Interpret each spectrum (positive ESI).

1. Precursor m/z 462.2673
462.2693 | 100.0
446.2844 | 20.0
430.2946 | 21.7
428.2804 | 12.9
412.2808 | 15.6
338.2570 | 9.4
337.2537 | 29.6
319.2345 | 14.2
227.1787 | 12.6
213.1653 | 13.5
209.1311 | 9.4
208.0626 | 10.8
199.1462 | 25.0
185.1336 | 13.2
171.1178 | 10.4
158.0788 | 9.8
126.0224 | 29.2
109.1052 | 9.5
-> Composition C26H40NO4S+; not identified further. Possibly formed in the source. tR 4.7 min.

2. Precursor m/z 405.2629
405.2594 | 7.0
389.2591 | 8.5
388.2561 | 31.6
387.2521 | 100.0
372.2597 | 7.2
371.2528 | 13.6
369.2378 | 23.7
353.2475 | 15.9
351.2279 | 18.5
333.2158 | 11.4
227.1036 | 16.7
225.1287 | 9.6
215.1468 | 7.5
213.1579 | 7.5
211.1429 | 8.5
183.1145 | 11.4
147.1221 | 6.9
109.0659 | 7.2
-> C24H37O5+; most likely C24H36O5 as [M+H]+. No structure assigned. tR 4.9 min.

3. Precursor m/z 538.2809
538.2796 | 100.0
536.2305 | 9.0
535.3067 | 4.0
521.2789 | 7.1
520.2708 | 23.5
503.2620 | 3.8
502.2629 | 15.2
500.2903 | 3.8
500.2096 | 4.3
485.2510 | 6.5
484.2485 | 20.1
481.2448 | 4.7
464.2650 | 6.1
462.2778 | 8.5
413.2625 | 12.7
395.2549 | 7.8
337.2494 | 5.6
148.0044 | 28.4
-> Tentatively Taurocholic acid, CC(CCC(=O)NCCS(=O)(=O)O)C1CCC2C3C(O)CC4CC(O)CCC4(C)C3CC(O)C12C or a related isomer (C26H45NO7S, [M+Na]+). tR 4.7 min.
Peaks: 148.0044 C2H7NNaO3S+ | 337.2494 C22H34NaO+ | 462.2778 C25H43NaO4S+• | 520.2708 C26H43NNaO6S+ (loss of H2O) | 521.2789 C26H44NNaO6S+• | 538.2796 C26H45NNaO7S+ precursor

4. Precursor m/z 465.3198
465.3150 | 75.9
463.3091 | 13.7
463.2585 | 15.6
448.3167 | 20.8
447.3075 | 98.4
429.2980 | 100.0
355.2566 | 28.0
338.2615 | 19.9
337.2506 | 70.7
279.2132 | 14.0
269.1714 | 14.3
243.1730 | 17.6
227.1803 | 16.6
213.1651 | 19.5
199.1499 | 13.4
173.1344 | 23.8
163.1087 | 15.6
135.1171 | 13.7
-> Precursor loses 2 H2O to 429.2980. By mass alone: 135.1171 C10H15+. No formula scored well. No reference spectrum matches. tR 5.0 min.

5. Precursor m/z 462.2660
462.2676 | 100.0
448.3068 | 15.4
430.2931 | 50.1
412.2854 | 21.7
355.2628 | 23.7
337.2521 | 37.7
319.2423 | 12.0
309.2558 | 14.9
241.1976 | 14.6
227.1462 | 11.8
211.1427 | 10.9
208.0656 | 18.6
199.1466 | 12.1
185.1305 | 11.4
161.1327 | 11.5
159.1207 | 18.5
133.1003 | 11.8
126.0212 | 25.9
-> Composition C26H40NO4S+; not identified further. A better scan would help confirm this. tR 4.6 min.

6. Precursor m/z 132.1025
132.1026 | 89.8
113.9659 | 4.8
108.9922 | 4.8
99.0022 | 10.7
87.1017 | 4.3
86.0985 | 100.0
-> Tentative composition C6H14NO2+. A better scan would help confirm this. tR 4.9 min.

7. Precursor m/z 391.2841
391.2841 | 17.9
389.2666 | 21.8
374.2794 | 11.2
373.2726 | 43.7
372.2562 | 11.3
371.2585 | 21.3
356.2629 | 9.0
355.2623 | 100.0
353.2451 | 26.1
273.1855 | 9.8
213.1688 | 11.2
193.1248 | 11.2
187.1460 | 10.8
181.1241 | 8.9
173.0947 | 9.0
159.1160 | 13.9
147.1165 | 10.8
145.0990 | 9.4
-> Composition C24H39O4+; not identified further. A better scan would help confirm this. tR 4.9 min.
Peaks: 147.1165 C11H15+ | 159.1160 C12H15+ | 273.1855 C18H25O2+ | 355.2623 C24H35O2+ (loss of 2 H2O) | 373.2726 C24H37O3+ (loss of H2O) | 391.2841 C24H39O4+ precursor

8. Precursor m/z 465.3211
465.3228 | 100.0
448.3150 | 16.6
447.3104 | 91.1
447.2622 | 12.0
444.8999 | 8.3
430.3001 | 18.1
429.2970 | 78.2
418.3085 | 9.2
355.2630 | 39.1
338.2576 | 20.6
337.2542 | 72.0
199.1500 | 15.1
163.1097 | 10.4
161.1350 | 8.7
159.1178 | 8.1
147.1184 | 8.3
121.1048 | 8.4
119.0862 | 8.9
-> C27H45O6+; most likely C27H44O6 as [M+H]+. No structure assigned. tR 5.0 min.
Possible structures for C27H44O6 [M+H]+ (probability): CC(CCC(=O)OCC(O)CO)C1CCC2C3C(=O)CC4CC(O)CCC4(C)C3CCC12C (in silico), p=0.11 | other, p=0.89
Peaks: 119.0862 C9H11+ | 159.1178 C12H15+ | 337.2542 C24H33O+ | 355.2630 C24H35O2+ | 418.3085 C26H42O4+• | 447.3104 C27H43O5+ (loss of H2O) | 465.3228 C27H45O6+ precursor

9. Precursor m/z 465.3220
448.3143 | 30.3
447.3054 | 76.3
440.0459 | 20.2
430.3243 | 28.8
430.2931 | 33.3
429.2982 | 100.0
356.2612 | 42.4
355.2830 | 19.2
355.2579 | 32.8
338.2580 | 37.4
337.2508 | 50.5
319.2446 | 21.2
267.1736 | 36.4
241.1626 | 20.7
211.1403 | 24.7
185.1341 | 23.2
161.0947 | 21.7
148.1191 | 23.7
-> Composition C27H45O6+; not identified further. A better scan would help confirm this. tR 5.1 min.

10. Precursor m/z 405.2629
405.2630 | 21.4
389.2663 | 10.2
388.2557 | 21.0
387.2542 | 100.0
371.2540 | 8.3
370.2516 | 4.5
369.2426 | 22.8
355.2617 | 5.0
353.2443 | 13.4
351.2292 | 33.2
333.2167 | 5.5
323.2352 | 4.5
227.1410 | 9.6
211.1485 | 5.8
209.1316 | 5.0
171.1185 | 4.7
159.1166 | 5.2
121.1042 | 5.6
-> C24H37O5+; most likely C24H36O5 as [M+H]+. No structure assigned. A better scan would help confirm this. tR 4.9 min.
Possible structures for C24H36O5 [M+H]+ (probability): 2beta,3beta-Dihydroxy-6-oxo-5alpha-chol-7-en-24-oic acid, CC(CCC(=O)O)C1CCC2C3=CC(=O)C4CC(O)C(O)CC4(C)C3CCC21C, p=0.13 | 3alpha,11-Dihydroxy-12-oxo-5beta-chol-9(11)-en-24-oic Acid, CC(CCC(=O)O)C1CCC2C3CCC4CC(O)CCC4(C)C3=C(O)C(=O)C12C, p=0.08 | 3alpha-Hydroxy-1,7-dioxo-5beta-cholan-24-oic Acid, CC(CCC(=O)O)C1CCC2C3C(=O)CC4CC(O)CC(=O)C4(C)C3CCC12C, p=0.06 | 3a-7,12-diketo-cholanic-acid, CC(CCC(=O)O)C1CCC2C3C(=O)CC4CC(O)CCC4(C)C3CC(=O)C12C, p=0.03 | other, p=0.70
Peaks: 159.1166 C12H15+ | 211.1485 C16H19+ | 369.2426 C24H33O3+ (loss of 2 H2O) | 387.2542 C24H35O4+ (loss of H2O) | 405.2630 C24H37O5+ precursor

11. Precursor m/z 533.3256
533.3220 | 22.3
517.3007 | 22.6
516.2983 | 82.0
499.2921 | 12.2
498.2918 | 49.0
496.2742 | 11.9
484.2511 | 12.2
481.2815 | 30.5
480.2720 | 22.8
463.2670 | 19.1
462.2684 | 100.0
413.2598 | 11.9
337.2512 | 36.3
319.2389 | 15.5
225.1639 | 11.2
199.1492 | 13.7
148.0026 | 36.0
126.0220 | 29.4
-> Likely Taurocholic acid, CC(CCC(=O)NCCS(=O)(=O)O)C1CCC2C3C(O)CC4CC(O)CCC4(C)C3CC(O)C12C or a close isomer (C26H45NO7S, [M+NH4]+). tR 4.8 min.
Possible structures for C26H45NO7S [M+NH4]+ (probability): Taurocholic acid, CC(CCC(=O)NCCS(=O)(=O)O)C1CCC2C3C(O)CC4CC(O)CCC4(C)C3CC(O)C12C, p=0.41 | CC(CCC(=O)NCCS(=O)(=O)O)C1CCC2C3(O)CCC4CC(O)CCC4(C)C3CC(O)C12C, p=0.09 | CC(CCC(=O)NCCS(=O)(=O)O)C1CCC2C3C(O)CC4CC(O)CCC4(C)C3(O)CCC12C, p=0.05 | CC1CC(O)CC2CC(O)C3C(CC(O)C4(C)C(C(C)CCC(=O)NCCS(=O)(=O)O)CCC34)C12, p=0.05 | CC(CCC(=O)NCCS(=O)(=O)O)C1C(O)CC2C3C(O)CC4CC(O)CCC4(C)C3CCC21C, p=0.04 | other, p=0.36
Peaks: 126.0220 C2H8NO3S+ | 199.1492 C15H19+ | 225.1639 C17H21+ | 319.2389 C19H31N2O2+ | 337.2512 C16H37N2O3S+ | 413.2598 C22H39NO4S+• | 462.2684 C26H40NO4S+ (loss of H9NO3) | 516.2983 C26H46NO7S+ (loss of NH3) | 533.3220 C26H49N2O7S+ precursor

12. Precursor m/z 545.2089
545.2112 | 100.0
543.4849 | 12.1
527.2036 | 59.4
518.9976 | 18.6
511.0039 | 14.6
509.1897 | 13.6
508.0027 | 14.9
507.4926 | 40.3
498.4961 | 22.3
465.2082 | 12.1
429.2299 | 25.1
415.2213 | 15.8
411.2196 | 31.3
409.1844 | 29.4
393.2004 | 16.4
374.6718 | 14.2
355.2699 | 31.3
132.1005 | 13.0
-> Precursor loses 2 H2O to 509.1897. No formula scored well. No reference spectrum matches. tR 4.9 min.

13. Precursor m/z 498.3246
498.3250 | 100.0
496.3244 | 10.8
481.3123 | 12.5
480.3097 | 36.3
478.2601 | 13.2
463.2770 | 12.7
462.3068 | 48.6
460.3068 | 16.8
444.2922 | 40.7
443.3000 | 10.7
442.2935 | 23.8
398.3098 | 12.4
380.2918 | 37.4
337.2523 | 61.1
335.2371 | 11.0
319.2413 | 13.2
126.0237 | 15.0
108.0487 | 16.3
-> C27H48NO5S+; most likely C27H47NO5S as [M+H]+. No structure assigned. tR 5.0 min.

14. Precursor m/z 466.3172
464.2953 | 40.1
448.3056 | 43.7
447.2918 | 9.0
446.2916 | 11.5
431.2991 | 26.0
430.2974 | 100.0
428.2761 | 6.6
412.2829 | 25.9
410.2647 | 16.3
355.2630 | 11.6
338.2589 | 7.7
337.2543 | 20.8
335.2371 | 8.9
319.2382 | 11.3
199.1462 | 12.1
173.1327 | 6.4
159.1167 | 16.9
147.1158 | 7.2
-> Tentatively glycohyocholic acid, CC(CCC(=O)NCC(=O)O)C1CCC2C3C(O)C(O)C4CC(O)CCC4(C)C3CCC12C or a related isomer (C26H43NO6, [M+H]+). tR 4.7 min.
Peaks: 159.1167 C12H15+ | 173.1327 C13H17+ | 335.2371 C24H31O+ | 337.2543 C24H33O+ | 355.2630 C24H35O2+ | 410.2647 C23H38O6+• | 412.2829 C23H40O6+• | 430.2974 C26H40NO4+ (loss of 2 H2O) | 448.3056 C26H42NO5+ (loss of H2O)

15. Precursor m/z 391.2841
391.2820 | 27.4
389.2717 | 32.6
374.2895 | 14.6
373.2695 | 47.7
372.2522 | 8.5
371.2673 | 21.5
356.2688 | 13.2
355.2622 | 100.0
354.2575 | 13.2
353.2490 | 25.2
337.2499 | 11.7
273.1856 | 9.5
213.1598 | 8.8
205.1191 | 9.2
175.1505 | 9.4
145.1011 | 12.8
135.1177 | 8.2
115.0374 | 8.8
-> Composition C24H39O4+; not identified further. tR 5.0 min.

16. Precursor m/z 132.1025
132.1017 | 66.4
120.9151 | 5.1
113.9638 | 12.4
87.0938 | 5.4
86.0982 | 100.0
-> Tentative composition C6H14NO2+. A better scan would help confirm this. tR 5.0 min.

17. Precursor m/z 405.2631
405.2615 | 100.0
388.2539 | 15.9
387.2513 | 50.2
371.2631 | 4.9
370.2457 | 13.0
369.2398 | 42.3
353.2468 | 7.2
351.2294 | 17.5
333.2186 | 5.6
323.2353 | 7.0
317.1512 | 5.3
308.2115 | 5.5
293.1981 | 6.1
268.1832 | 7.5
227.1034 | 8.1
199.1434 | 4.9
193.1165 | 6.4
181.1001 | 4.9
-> C24H37O5+; most likely C24H36O5 as [M+H]+. No structure assigned. tR 5.0 min.

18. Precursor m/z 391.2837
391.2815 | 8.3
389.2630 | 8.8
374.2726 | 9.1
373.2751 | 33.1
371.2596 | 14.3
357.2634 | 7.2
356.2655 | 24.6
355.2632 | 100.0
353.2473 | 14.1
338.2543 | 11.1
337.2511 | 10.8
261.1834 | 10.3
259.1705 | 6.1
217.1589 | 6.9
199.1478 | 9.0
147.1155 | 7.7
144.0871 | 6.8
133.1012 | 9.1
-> Composition C24H39O4+; not identified further. Likely class: Steroids and steroid derivatives. A better scan would help confirm this. tR 4.8 min.
Possible structures (probability): 3a,7k-chenodeoxy-cholic-acid, CC(CCC(=O)O)C1CCC2C3C(=O)CC4CC(O)CCC4(C)C3CCC12C as [M+H]+, p=0.09 | 7alpha-hydroxy-3-oxo-5beta-cholan-24-oate, CC(CCC(=O)O)C1CCC2C3C(O)CC4CC(=O)CCC4(C)C3CCC12C as [M+H]+, p=0.05 | 3beta-Hydroxy-11-oxo-5beta-cholan-24-oic Acid, CC(CCC(=O)O)C1CCC2C3CCC4CC(O)CCC4(C)C3C(=O)CC12C as [M+H]+, p=0.05 | 1,3,12-Trihydroxycholan-24-oic acid, CC(CCC(=O)O)C1CCC2C3CCC4CC(O)CC(O)C4(C)C3CC(O)C12C as [M+H-H2O]+, p=0.03 | 12alpha-hydroxy-3-oxo-5beta-cholan-24-oate, CC(CCC(=O)O)C1CCC2C3CCC4CC(=O)CCC4(C)C3CC(O)C12C as [M+H]+, p=0.03 | other, p=0.75
Peaks: 133.1012 C10H13+ | 199.1478 C15H19+ | 217.1589 C15H21O+ | 259.1705 C17H23O2+ | 355.2632 C24H35O2+ (loss of 2 H2O) | 373.2751 C24H37O3+ (loss of H2O) | 391.2815 C24H39O4+ precursor

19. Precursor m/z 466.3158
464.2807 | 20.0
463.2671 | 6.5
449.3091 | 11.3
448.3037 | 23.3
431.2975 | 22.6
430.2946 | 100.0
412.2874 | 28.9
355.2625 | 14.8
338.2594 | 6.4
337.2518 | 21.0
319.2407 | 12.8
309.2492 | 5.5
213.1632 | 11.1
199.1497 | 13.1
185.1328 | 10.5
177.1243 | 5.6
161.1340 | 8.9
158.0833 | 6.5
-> Composition C26H44NO6+; not identified further. A better scan would help confirm this. tR 4.6 min.
Possible structures for C26H43NO6 [M+H]+ (probability): CC(CCC(=O)NCC(=O)O)C1CCC2C3(O)CCC4CC(O)CCC4(C)C3CC(O)C12C, p=0.06 | CC(CCC(=O)NCC(=O)O)C1CCC2C3CC(O)C4CC(O)CCC4(C)C3CC(O)C12C, p=0.04 | other, p=0.90
Peaks: 185.1328 C14H17+ | 213.1632 C16H21+ | 337.2518 C24H33O+ | 355.2625 C24H35O2+ | 430.2946 C26H40NO4+ (loss of 2 H2O)

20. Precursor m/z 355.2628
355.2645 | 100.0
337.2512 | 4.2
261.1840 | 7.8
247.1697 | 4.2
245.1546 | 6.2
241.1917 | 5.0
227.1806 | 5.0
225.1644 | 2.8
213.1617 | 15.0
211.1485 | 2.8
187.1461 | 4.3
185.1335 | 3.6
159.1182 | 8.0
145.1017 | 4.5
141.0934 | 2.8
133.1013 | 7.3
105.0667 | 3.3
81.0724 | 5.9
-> Composition C24H35O2+; not identified further. tR 4.8 min.

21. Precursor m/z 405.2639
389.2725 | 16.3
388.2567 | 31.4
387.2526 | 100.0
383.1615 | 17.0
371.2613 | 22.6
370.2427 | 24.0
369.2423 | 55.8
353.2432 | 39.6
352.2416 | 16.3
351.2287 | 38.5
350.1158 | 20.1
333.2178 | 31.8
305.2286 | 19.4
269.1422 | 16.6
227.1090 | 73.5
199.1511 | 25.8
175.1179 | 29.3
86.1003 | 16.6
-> C24H37O5+; most likely C24H36O5 as [M+H]+. No structure assigned. Much of the strong signal is not assigned to this ion. tR 5.0 min.

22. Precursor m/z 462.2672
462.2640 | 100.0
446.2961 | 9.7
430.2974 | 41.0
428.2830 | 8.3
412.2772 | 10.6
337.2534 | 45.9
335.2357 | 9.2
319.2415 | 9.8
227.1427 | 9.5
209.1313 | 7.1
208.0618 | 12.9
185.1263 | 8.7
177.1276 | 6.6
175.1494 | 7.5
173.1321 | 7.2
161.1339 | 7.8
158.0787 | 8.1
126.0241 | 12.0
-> By mass alone: 173.1321 C13H17+. No formula scored well. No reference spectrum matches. tR 4.7 min.

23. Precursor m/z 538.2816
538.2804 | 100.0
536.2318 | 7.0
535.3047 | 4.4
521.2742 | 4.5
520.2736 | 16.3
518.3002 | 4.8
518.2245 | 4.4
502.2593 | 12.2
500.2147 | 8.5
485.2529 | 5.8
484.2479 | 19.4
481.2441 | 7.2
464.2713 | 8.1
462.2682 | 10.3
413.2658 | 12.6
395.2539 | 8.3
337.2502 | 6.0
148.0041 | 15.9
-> Tentatively Taurocholic acid, CC(CCC(=O)NCCS(=O)(=O)O)C1CCC2C3C(O)CC4CC(O)CCC4(C)C3CC(O)C12C or a related isomer (C26H45NO7S, [M+Na]+). tR 4.7 min.

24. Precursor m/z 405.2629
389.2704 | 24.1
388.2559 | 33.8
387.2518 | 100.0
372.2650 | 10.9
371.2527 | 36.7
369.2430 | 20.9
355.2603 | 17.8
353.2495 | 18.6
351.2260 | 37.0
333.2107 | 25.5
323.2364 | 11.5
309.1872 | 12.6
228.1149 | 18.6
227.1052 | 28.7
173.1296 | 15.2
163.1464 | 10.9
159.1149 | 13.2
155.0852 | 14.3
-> C24H37O5+; most likely C24H36O5 as [M+H]+. No structure assigned. tR 5.0 min.

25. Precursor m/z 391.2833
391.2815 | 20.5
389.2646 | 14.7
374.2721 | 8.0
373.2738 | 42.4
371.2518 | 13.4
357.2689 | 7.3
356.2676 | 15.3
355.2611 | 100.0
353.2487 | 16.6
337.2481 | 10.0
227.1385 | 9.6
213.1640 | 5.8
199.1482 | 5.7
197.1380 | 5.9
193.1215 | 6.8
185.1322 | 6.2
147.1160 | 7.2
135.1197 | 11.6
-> Composition C24H39O4+; not identified further. A better scan would help confirm this. tR 4.9 min.

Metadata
Organism: Mus musculus
Instrument: maXis
Preparation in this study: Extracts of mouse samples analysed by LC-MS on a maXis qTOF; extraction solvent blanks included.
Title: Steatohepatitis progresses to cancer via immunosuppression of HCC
